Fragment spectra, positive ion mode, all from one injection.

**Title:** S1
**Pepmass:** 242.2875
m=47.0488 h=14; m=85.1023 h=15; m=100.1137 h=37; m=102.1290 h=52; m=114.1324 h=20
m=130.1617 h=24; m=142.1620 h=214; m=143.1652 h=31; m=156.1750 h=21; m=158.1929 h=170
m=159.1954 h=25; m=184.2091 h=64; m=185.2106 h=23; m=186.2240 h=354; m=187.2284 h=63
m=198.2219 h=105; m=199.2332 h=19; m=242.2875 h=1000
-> Precursor loses C4H8 to 186.2240. Small ions: 156.1750 C10H22N+, 102.1290 C6H16N+, 100.1137 C6H14N+. Retention time: 12.8 min.

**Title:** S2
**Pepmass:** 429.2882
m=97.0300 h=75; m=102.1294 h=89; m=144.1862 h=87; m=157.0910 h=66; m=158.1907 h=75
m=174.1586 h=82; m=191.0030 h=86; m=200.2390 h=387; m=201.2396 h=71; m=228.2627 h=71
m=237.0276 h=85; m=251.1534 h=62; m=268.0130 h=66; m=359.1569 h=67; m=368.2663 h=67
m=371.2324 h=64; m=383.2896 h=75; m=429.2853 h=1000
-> Small ions: 174.1586 C8H20N3O+, 158.1907 C10H24N+, 102.1294 C6H16N+. Retention time: 12.6 min.

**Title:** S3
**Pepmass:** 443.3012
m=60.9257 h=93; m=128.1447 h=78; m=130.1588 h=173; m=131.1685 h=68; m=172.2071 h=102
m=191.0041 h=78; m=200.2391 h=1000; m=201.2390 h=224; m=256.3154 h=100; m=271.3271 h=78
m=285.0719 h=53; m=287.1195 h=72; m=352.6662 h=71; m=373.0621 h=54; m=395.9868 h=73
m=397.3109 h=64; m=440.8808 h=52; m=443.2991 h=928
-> Small ions: 172.2071 C11H26N+, 130.1588 C8H20N+, 128.1447 C8H18N+. Retention time: 12.9 min.

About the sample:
Mass spectrometer: maXis
Study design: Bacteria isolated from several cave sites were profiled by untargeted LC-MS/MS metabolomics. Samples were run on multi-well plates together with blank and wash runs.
Run type: blank
Dataset: Cave Bacteria Metabolic Profiling
